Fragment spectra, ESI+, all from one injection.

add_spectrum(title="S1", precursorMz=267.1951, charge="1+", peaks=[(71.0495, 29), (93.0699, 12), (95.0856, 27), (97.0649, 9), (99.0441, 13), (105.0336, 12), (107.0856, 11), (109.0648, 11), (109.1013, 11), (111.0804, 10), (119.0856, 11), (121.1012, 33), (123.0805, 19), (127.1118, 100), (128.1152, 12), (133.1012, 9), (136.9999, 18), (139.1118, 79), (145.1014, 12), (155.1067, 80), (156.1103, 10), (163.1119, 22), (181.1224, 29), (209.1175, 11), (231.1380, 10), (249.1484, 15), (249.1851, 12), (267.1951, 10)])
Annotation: Likely formula C16H26O3 ([M+H]+, ion C16H27O3+). Confidence 0.78. RT = 2.9 min.
Peak assignments: 267.1951 precursor; 249.1851 C16H25O2+; 209.1175 C12H17O3+; 181.1224 C11H17O2+; 163.1119 C11H15O+; 155.1067 C9H15O2+; 145.1014 C11H13+; 139.1118 C9H15O+; 133.1012 C10H13+; 127.1118 C8H15O+; 121.1012 C9H13+; 119.0856 C9H11+; 111.0804 C7H11O+; 109.1013 C8H13+; 109.0648 C7H9O+; 107.0856 C8H11+; 105.0336 C7H5O+; 99.0441 C5H7O2+; 97.0649 C6H9O+; 95.0856 C7H11+; 93.0699 C7H9+; 71.0495 C4H7O+

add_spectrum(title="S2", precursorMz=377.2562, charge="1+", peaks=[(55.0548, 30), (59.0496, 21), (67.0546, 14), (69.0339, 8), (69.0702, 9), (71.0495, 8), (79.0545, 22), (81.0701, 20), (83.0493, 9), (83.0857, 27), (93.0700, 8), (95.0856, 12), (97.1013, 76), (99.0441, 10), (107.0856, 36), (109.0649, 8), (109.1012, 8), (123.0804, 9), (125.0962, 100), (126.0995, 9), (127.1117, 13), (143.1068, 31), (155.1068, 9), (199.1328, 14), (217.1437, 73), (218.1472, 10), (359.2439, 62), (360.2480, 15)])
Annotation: Ion formula probably C19H37O7+. RT = 2.8 min.
Peak assignments: 359.2439 C19H35O6+; 217.1437 C11H21O4+; 199.1328 C11H19O3+; 155.1068 C9H15O2+; 143.1068 C8H15O2+; 127.1117 C8H15O+; 125.0962 C8H13O+; 109.1012 C8H13+; 109.0649 C7H9O+; 107.0856 C8H11+; 99.0441 C5H7O2+; 97.1013 C7H13+; 95.0856 C7H11+; 93.0700 C7H9+; 83.0857 C6H11+; 83.0493 C5H7O+; 81.0701 C6H9+; 79.0545 C6H7+; 71.0495 C4H7O+; 69.0702 C5H9+; 69.0339 C4H5O+; 67.0546 C5H7+; 59.0496 C3H7O+; 55.0548 C4H7+

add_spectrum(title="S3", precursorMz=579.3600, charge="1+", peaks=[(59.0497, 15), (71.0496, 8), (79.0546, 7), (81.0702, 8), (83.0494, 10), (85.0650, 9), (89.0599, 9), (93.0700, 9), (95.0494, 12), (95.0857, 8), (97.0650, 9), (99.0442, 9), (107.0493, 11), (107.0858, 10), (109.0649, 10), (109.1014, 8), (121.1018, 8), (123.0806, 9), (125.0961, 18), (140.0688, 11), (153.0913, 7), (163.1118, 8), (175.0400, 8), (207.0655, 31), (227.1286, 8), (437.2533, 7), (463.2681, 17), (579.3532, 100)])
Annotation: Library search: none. Formula: undetermined. Fragments with one fitting formula: 121.1018 C9H13+, 109.1014 C8H13+, 107.0858 C8H11+, 95.0857 C7H11+, 93.0700 C7H9+, 89.0599 C4H9O2+, 81.0702 C6H9+, 79.0546 C6H7+, 59.0497 C3H7O+. RT = 2.9 min

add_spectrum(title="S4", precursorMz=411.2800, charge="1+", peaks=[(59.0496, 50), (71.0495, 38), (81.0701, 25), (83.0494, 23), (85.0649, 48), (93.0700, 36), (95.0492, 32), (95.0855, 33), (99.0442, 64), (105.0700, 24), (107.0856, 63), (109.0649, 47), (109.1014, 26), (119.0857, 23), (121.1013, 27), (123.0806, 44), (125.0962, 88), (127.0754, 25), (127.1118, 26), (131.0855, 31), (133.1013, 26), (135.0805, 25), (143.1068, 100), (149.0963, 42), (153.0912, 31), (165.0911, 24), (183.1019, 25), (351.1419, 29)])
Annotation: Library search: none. Formula: undetermined. Fragments with one fitting formula: 133.1013 C10H13+, 131.0855 C10H11+, 121.1013 C9H13+, 119.0857 C9H11+, 109.1014 C8H13+, 107.0856 C8H11+, 105.0700 C8H9+, 95.0855 C7H11+, 93.0700 C7H9+, 81.0701 C6H9+, 59.0496 C3H7O+. RT = 2.8 min

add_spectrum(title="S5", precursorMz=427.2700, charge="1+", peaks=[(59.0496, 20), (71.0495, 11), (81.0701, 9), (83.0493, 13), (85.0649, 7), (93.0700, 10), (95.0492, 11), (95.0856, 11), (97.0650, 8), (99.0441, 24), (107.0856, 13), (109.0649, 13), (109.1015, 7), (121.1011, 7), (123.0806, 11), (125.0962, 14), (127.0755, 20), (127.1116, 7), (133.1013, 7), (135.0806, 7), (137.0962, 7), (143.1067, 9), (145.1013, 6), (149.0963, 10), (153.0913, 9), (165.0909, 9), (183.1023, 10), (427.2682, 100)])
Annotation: Ion formula probably C21H40NaO7+. This ion alone may not settle the call. Confidence 0.69. RT = 2.8 min.
Peak assignments: 427.2682 precursor; 183.1023 C10H15O3+; 165.0909 C10H13O2+; 153.0913 C9H13O2+; 149.0963 C10H13O+; 145.1013 C11H13+; 143.1067 C8H15O2+; 137.0962 C9H13O+; 135.0806 C9H11O+; 133.1013 C10H13+; 127.1116 C8H15O+; 127.0755 C7H11O2+; 125.0962 C8H13O+; 121.1011 C9H13+; 109.1015 C8H13+; 109.0649 C7H9O+; 107.0856 C8H11+; 99.0441 C5H7O2+; 97.0650 C6H9O+; 95.0856 C7H11+; 95.0492 C6H7O+; 93.0700 C7H9+; 85.0649 C5H9O+; 83.0493 C5H7O+; 81.0701 C6H9+; 71.0495 C4H7O+; 59.0496 C3H7O+

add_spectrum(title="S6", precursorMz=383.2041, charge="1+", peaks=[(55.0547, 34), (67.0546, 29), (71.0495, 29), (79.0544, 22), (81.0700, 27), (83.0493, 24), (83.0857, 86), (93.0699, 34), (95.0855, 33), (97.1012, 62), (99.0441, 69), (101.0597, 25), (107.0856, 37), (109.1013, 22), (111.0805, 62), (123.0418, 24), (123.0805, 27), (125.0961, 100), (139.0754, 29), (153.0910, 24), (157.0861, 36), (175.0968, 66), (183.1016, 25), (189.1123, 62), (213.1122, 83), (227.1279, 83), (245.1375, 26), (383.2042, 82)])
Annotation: [M+Na]+ of C18H32O7; best candidate, uncertain: Tributyl citrate, CCCCOC(=O)CC(O)(CC(=O)OCCCC)C(=O)OCCCC. This spectrum alone may not be enough to confirm it. Confidence 0.54. RT = 2.9 min.
Peak assignments: 383.2042 precursor; 227.1279 C12H19O4+; 213.1122 C11H17O4+; 189.1123 C9H17O4+; 183.1016 C10H15O3+; 175.0968 C8H15O4+; 157.0861 C8H13O3+; 153.0910 C9H13O2+; 139.0754 C8H11O2+; 125.0961 C8H13O+; 123.0418 C5H8NaO2+; 111.0805 C7H11O+; 109.1013 C8H13+; 107.0856 C8H11+; 101.0597 C5H9O2+; 99.0441 C5H7O2+; 97.1012 C7H13+; 95.0855 C7H11+; 93.0699 C7H9+; 83.0857 C6H11+; 83.0493 C5H7O+; 81.0700 C6H9+; 79.0544 C6H7+; 71.0495 C4H7O+; 67.0546 C5H7+; 55.0547 C4H7+
Structure candidates for C18H32O7 [M+Na]+, most likely first: Tributyl citrate, CCCCOC(=O)CC(O)(CC(=O)OCCCC)C(=O)OCCCC (0.54); other (0.46)

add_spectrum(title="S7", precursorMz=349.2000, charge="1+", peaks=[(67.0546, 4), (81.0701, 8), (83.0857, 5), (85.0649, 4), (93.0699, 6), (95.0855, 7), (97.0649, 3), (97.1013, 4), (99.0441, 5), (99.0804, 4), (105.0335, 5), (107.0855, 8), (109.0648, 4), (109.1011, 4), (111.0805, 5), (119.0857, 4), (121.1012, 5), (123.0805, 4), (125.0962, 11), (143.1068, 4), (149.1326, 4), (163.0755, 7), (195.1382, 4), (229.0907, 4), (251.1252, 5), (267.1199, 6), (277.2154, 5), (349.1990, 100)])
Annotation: Ion formula probably C20H29O5+. This scan alone may not settle the call. Confidence 0.83. RT = 2.9 min.
Peak assignments: 349.1990 precursor; 277.2154 C18H29O2+; 195.1382 C12H19O2+; 163.0755 C10H11O2+; 149.1326 C11H17+; 143.1068 C8H15O2+; 125.0962 C8H13O+; 121.1012 C9H13+; 119.0857 C9H11+; 111.0805 C7H11O+; 109.1011 C8H13+; 109.0648 C7H9O+; 107.0855 C8H11+; 105.0335 C7H5O+; 99.0804 C6H11O+; 99.0441 C5H7O2+; 97.1013 C7H13+; 97.0649 C6H9O+; 95.0855 C7H11+; 93.0699 C7H9+; 85.0649 C5H9O+; 83.0857 C6H11+; 81.0701 C6H9+; 67.0546 C5H7+

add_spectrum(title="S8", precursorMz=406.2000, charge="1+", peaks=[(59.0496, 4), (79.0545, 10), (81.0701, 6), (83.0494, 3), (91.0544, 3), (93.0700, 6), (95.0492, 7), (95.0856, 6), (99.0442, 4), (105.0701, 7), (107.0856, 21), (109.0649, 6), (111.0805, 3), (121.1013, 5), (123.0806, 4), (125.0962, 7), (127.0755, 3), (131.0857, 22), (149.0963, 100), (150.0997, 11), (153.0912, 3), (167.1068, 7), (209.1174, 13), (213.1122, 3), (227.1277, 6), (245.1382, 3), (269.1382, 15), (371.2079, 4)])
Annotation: Ion formula probably C20H28N3O6+. This ion alone may not settle the call. Confidence 0.50. RT = 2.8 min.
Peak assignments: 269.1382 C14H21O5+; 227.1277 C12H19O4+; 209.1174 C12H17O3+; 167.1068 C10H15O2+; 149.0963 C10H13O+; 131.0857 C10H11+; 125.0962 C8H13O+; 121.1013 C9H13+; 109.0649 C7H9O+; 107.0856 C8H11+; 105.0701 C8H9+; 95.0856 C7H11+; 95.0492 C6H7O+; 93.0700 C7H9+; 81.0701 C6H9+; 79.0545 C6H7+; 59.0496 C3H7O+

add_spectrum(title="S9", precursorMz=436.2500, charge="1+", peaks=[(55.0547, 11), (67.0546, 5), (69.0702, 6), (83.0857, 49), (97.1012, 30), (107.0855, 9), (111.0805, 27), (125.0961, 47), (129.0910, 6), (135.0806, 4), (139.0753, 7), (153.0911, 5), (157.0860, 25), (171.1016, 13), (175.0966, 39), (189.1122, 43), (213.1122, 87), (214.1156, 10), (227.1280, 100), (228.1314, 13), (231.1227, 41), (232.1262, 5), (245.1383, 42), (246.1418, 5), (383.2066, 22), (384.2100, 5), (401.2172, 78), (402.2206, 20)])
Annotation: Ion formula probably C20H38NO9+. RT = 2.9 min.
Peak assignments: 401.2172 C20H33O8+; 383.2066 C20H31O7+; 245.1383 C12H21O5+; 231.1227 C11H19O5+; 227.1280 C12H19O4+; 213.1122 C11H17O4+; 189.1122 C9H17O4+; 175.0966 C8H15O4+; 171.1016 C9H15O3+; 157.0860 C8H13O3+; 153.0911 C9H13O2+; 139.0753 C8H11O2+; 135.0806 C9H11O+; 129.0910 C7H13O2+; 125.0961 C8H13O+; 111.0805 C7H11O+; 107.0855 C8H11+; 97.1012 C7H13+; 83.0857 C6H11+; 69.0702 C5H9+; 67.0546 C5H7+; 55.0547 C4H7+

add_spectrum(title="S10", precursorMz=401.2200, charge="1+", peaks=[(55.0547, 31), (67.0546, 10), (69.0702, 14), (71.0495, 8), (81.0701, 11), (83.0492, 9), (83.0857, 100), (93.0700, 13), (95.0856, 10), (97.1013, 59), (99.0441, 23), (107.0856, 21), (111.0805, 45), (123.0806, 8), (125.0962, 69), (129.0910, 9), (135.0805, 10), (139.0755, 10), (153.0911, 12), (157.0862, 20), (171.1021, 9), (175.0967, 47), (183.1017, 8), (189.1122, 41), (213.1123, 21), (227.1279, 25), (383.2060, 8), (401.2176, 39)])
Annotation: Ion formula probably C20H33O8+. Confidence 0.70. RT = 2.9 min.
Peak assignments: 401.2176 precursor; 383.2060 C20H31O7+; 227.1279 C12H19O4+; 213.1123 C11H17O4+; 189.1122 C9H17O4+; 183.1017 C10H15O3+; 175.0967 C8H15O4+; 171.1021 C9H15O3+; 157.0862 C8H13O3+; 153.0911 C9H13O2+; 139.0755 C8H11O2+; 135.0805 C9H11O+; 129.0910 C7H13O2+; 125.0962 C8H13O+; 111.0805 C7H11O+; 107.0856 C8H11+; 99.0441 C5H7O2+; 97.1013 C7H13+; 95.0856 C7H11+; 93.0700 C7H9+; 83.0857 C6H11+; 83.0492 C5H7O+; 81.0701 C6H9+; 71.0495 C4H7O+; 69.0702 C5H9+; 67.0546 C5H7+; 55.0547 C4H7+

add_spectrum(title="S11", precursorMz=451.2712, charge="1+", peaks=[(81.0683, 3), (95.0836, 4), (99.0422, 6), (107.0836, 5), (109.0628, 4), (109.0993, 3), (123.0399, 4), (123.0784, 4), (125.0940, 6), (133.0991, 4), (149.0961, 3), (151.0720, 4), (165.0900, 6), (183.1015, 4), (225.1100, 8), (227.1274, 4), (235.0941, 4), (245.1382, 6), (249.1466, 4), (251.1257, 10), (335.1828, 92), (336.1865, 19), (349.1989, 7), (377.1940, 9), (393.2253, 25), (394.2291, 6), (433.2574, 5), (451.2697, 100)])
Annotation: Ion formula probably C25H39O7+. This scan alone may not settle the call. Confidence 0.68. RT = 2.8 min.
Peak assignments: 451.2697 precursor; 433.2574 C25H37O6+; 393.2253 C22H33O6+; 377.1940 C21H29O6+; 349.1989 C20H29O5+; 335.1828 C19H27O5+; 251.1257 C14H19O4+; 249.1466 C15H21O3+; 245.1382 C12H21O5+; 227.1274 C12H19O4+; 183.1015 C10H15O3+; 165.0900 C10H13O2+

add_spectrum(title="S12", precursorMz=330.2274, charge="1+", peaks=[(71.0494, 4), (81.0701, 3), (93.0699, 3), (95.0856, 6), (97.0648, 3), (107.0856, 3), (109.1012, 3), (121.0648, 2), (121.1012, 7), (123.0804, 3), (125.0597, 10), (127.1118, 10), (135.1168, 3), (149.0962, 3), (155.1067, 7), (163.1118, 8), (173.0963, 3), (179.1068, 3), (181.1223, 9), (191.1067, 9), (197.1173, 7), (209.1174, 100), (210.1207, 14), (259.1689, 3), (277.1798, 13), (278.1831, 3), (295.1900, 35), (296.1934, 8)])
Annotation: Likely formula C17H28O5 ([M+NH4]+, ion C17H32NO5+). Some main peaks are unassigned, so the spectrum may be mixed. RT = 2.8 min

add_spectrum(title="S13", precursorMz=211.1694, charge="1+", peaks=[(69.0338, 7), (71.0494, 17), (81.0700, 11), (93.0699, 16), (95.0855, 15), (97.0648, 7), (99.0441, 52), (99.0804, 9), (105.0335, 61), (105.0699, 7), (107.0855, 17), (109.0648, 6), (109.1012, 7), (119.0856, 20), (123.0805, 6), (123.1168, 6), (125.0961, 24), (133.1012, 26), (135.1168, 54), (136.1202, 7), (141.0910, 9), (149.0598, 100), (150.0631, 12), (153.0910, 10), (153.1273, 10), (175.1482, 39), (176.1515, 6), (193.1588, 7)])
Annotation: Likely formula C13H22O2 ([M+H]+, ion C13H23O2+). Confidence 0.99. RT = 2.8 min.
Peak assignments: 193.1588 C13H21O+; 175.1482 C13H19+; 153.1273 C10H17O+; 153.0910 C9H13O2+; 141.0910 C8H13O2+; 135.1168 C10H15+; 133.1012 C10H13+; 125.0961 C8H13O+; 123.1168 C9H15+; 109.1012 C8H13+; 109.0648 C7H9O+; 107.0855 C8H11+; 105.0699 C8H9+; 99.0804 C6H11O+; 99.0441 C5H7O2+; 97.0648 C6H9O+; 95.0855 C7H11+; 93.0699 C7H9+; 81.0700 C6H9+; 71.0494 C4H7O+; 69.0338 C4H5O+

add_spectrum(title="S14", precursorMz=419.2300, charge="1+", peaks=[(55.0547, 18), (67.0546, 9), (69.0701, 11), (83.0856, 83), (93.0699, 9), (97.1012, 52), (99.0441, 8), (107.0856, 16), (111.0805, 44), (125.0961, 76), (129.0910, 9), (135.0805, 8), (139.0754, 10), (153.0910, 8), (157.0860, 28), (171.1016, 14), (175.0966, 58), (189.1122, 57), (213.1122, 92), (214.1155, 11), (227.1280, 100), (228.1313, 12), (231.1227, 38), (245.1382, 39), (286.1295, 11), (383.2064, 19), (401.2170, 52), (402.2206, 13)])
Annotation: Ion formula probably C20H35O9+. RT = 2.9 min.
Peak assignments: 401.2170 C20H33O8+; 383.2064 C20H31O7+; 245.1382 C12H21O5+; 231.1227 C11H19O5+; 227.1280 C12H19O4+; 213.1122 C11H17O4+; 189.1122 C9H17O4+; 175.0966 C8H15O4+; 171.1016 C9H15O3+; 157.0860 C8H13O3+; 153.0910 C9H13O2+; 139.0754 C8H11O2+; 135.0805 C9H11O+; 129.0910 C7H13O2+; 125.0961 C8H13O+; 111.0805 C7H11O+; 107.0856 C8H11+; 99.0441 C5H7O2+; 97.1012 C7H13+; 93.0699 C7H9+; 83.0856 C6H11+; 69.0701 C5H9+; 67.0546 C5H7+; 55.0547 C4H7+

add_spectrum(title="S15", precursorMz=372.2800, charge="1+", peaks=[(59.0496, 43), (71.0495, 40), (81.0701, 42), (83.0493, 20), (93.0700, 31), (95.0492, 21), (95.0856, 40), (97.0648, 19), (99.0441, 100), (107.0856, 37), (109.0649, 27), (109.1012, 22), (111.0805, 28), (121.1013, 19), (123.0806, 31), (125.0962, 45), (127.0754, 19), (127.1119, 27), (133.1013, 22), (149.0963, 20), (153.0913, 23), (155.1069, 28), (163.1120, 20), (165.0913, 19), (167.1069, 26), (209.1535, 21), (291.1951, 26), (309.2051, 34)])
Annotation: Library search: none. Formula: undetermined. Fragments with one fitting formula: 133.1013 C10H13+, 121.1013 C9H13+, 109.1012 C8H13+, 107.0856 C8H11+, 95.0856 C7H11+, 93.0700 C7H9+, 81.0701 C6H9+, 59.0496 C3H7O+. RT = 2.9 min

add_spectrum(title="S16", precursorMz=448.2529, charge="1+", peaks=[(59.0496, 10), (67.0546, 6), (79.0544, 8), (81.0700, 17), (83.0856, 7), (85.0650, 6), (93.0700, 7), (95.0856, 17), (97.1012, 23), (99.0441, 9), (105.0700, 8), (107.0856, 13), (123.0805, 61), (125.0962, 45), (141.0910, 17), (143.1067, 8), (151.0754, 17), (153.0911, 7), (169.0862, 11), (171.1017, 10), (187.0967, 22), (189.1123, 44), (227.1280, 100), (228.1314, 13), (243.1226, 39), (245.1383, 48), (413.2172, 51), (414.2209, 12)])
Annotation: Ion formula probably C21H38NO9+. RT = 2.9 min.
Peak assignments: 413.2172 C21H33O8+; 245.1383 C12H21O5+; 243.1226 C12H19O5+; 227.1280 C12H19O4+; 189.1123 C9H17O4+; 187.0967 C9H15O4+; 171.1017 C9H15O3+; 169.0862 C9H13O3+; 153.0911 C9H13O2+; 151.0754 C9H11O2+; 143.1067 C8H15O2+; 141.0910 C8H13O2+; 125.0962 C8H13O+; 107.0856 C8H11+; 105.0700 C8H9+; 99.0441 C5H7O2+; 97.1012 C7H13+; 95.0856 C7H11+; 93.0700 C7H9+; 85.0650 C5H9O+; 83.0856 C6H11+; 81.0700 C6H9+; 79.0544 C6H7+; 67.0546 C5H7+; 59.0496 C3H7O+

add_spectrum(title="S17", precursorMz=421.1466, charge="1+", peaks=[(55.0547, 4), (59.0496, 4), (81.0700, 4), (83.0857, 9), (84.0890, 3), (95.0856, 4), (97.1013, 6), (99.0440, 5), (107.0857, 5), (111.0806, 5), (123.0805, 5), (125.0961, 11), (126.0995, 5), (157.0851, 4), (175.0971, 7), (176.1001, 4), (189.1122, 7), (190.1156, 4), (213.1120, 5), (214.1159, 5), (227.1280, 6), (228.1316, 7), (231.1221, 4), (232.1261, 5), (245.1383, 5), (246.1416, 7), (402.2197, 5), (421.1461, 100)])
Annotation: Likely formula C19H26O9 ([M+Na]+, ion C19H26NaO9+). This ion alone may not settle the call. Confidence 0.80. RT = 2.8 min.
Peak assignments: 421.1461 precursor; 227.1280 C12H19O4+; 213.1120 C11H17O4+; 189.1122 C9H17O4+; 175.0971 C8H15O4+; 125.0961 C8H13O+; 111.0806 C7H11O+; 107.0857 C8H11+; 99.0440 C5H7O2+; 97.1013 C7H13+; 95.0856 C7H11+; 83.0857 C6H11+; 81.0700 C6H9+; 59.0496 C3H7O+; 55.0547 C4H7+

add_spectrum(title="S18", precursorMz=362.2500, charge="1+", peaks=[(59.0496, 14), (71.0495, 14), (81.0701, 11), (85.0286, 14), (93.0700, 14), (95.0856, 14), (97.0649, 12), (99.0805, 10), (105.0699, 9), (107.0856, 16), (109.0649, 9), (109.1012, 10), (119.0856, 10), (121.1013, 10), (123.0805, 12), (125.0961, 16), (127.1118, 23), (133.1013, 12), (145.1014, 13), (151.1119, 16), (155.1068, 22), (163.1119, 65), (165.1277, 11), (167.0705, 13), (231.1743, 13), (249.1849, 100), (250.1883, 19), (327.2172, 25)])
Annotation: Likely formula C18H32O6 ([M+NH4]+, ion C18H36NO6+). This scan alone may not settle the call. Confidence 0.81. RT = 2.9 min.
Peak assignments: 327.2172 C18H31O5+; 249.1849 C16H25O2+; 231.1743 C16H23O+; 167.0705 C9H11O3+; 165.1277 C11H17O+; 163.1119 C11H15O+; 155.1068 C9H15O2+; 151.1119 C10H15O+; 145.1014 C11H13+; 133.1013 C10H13+; 127.1118 C8H15O+; 125.0961 C8H13O+; 121.1013 C9H13+; 119.0856 C9H11+; 109.1012 C8H13+; 109.0649 C7H9O+; 107.0856 C8H11+; 105.0699 C8H9+; 99.0805 C6H11O+; 97.0649 C6H9O+; 95.0856 C7H11+; 93.0700 C7H9+; 85.0286 C4H5O2+; 81.0701 C6H9+; 71.0495 C4H7O+; 59.0496 C3H7O+
Structure candidates for C18H32O6 [M+NH4]+, most likely first: delta14-10-PhytoF, CCC(O)C=CC1OC(C(O)CCCCCCCC(=O)O)CC1O (0.04); delta14-9-PhytoF, CCC(O)C=CC(O)C1CC(O)C(CCCCCCCC(=O)O)O1 (0.04); FA 18:2+4O, CCC(O)C1CC(O)C(C=CC(O)CCCCCCCC(=O)O)O1 (0.03); other (0.89)

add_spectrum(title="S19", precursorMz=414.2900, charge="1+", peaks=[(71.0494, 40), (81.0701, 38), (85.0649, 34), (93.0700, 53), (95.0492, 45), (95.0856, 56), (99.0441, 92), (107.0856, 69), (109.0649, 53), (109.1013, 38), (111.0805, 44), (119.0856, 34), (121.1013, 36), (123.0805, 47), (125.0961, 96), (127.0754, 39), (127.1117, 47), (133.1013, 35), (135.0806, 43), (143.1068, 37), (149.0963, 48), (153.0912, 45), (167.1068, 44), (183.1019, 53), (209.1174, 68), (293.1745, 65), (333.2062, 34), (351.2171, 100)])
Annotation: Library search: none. Formula: undetermined. Fragments with one fitting formula: 133.1013 C10H13+, 121.1013 C9H13+, 119.0856 C9H11+, 109.1013 C8H13+, 107.0856 C8H11+, 95.0856 C7H11+, 93.0700 C7H9+, 81.0701 C6H9+. RT = 2.8 min

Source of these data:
Organism: Homo sapiens
Mass spectrometer: Q Exactive
Extract: ethanol-water (9:1)
Time: day 3
Material: oral cavity swab
Method: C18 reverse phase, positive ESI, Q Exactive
